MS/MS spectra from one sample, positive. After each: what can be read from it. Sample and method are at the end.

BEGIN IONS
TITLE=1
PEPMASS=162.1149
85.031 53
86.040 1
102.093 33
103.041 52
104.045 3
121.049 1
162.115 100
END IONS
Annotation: Neutral losses: C3H9N to 103.041, C2H4O2 to 102.093. Fragments with one fitting formula: 102.093 C5H12NO+. Elutes at 0.3 min.

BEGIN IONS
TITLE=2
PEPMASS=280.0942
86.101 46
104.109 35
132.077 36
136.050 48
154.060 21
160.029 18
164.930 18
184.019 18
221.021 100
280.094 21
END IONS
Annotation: Best ion formula, uncertain: C8H20NNaO6P+. Much of the strong signal is not assigned to this ion. Elutes at 0.3 min.

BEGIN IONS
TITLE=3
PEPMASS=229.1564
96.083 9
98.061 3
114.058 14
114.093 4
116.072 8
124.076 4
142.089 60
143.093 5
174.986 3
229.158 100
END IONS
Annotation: Fragments with one fitting formula: 116.072 C5H10NO2+, 114.093 C6H12NO+. Elutes at 0.4 min.

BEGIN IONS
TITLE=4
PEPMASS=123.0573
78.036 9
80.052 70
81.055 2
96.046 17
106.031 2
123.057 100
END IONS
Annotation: Best ion formula, uncertain: C4H12O2P+. May be an in-source fragment. Elutes at 0.4 min.

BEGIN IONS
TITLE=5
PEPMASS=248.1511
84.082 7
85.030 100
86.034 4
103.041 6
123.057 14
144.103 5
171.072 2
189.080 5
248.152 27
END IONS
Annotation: Best ion formula, uncertain: C11H22NO5+. This scan alone may not settle the call. Much of the strong signal is not assigned to this ion. Elutes at 0.4 min.

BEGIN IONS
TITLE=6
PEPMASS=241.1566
84.082 16 C5H10N+
98.097 7 C6H12N+
100.075 3 C5H10NO+
101.058 4
123.057 2
126.068 6
126.094 6
181.097 3 C9H13N2O2+ loss of C3H8O
196.101 11
241.155 100 C12H21N2O3+ precursor
END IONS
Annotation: Ion formula C12H21N2O3+; adduct and structure open. This scan alone may not settle the call. Elutes at 0.5 min.

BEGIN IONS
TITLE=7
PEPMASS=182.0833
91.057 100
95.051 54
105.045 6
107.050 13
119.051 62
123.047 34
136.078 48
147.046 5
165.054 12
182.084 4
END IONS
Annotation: Best ion formula, uncertain: C9H12NO3+. This scan alone may not settle the call. Much of the strong signal is not assigned to this ion. Elutes at 0.5 min.

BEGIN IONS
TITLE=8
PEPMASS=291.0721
110.063 12
115.965 11
137.045 14
138.040 17 C3H8NO5+
138.065 11
150.023 12
159.030 100
177.042 11
188.122 11
291.075 16
END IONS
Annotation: [M+Na]+ of C10H12N4O5; best candidate, uncertain: Inosine, O=c1nc[nH]c2c1ncn2C1OC(CO)C(O)C1O. This scan alone may not settle the call. Elutes at 0.5 min.
Ranked candidates for C10H12N4O5 [M+Na]+: Inosine, O=c1nc[nH]c2c1ncn2C1OC(CO)C(O)C1O: 63% | Allopurinol riboside, OCC1OC(n2ncc3c(O)ncnc32)C(O)C1O: 3% | none of these: 34%

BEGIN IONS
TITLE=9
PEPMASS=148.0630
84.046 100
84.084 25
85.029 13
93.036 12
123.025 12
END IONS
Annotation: Neutral losses: CH2O2 + H2O to 84.046. Fragments with one fitting formula: 85.029 C4H5O2+, 84.046 C4H6NO+. Elutes at 0.6 min.

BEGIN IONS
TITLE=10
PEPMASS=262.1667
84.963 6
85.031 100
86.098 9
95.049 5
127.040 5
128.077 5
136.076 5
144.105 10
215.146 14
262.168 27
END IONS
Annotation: Ion formula C12H24NO5+; adduct and structure open. This scan alone may not settle the call. Much of the strong signal is not assigned to this ion. Elutes at 0.6 min.

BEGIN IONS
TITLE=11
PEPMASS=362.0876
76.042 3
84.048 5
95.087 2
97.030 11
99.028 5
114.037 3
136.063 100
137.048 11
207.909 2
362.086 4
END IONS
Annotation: Ion C11H17N5O7P+, likely [M+H]+ of C11H16N5O7P; structure open. Elutes at 0.7 min.
Ranked candidates for C11H16N5O7P [M+H]+: COP(=O)(O)OCC1OC(n2cnc3c(N)ncnc32)C(O)C1O: 30% | none of these: 70%

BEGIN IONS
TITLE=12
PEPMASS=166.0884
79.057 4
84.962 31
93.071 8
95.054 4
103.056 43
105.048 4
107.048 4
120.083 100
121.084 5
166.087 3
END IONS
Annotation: Neutral losses: CH2O2 to 120.083. Fragments with one fitting formula: 93.071 C7H9+. Elutes at 0.8 min.

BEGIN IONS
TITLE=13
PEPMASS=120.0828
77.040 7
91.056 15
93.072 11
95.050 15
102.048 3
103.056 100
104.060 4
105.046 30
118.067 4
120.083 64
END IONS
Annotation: Neutral losses: NH3 to 103.056, HCN to 93.072. Elutes at 0.9 min.

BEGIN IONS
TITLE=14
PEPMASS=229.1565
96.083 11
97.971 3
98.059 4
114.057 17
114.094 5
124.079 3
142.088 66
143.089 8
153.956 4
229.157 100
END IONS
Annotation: Best ion formula, uncertain: C11H21N2O3+. This scan alone may not settle the call. Elutes at 0.9 min.

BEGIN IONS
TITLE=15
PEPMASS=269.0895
79.068 11
109.028 9 C6H5O2+
109.065 11 C7H9O+
119.032 15
120.086 16
137.049 100
137.079 13
173.092 9 C7H13N2O3+ loss of C3N2O2
188.936 11
190.961 13
END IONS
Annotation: Ion C10H13N4O5+, likely [M+H]+ of C10H12N4O5; structure open. Class: Purine nucleosides. Elutes at 1.0 min.
Ranked candidates for C10H12N4O5 [M+H]+: Allopurinol riboside, OCC1OC(n2ncc3c(O)ncnc32)C(O)C1O: 17% | Inosine, O=c1nc[nH]c2c1ncn2C1OC(CO)C(O)C1O: 5% | none of these: 78%

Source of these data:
MS platform: maXis
Run type: pooled QC
Study: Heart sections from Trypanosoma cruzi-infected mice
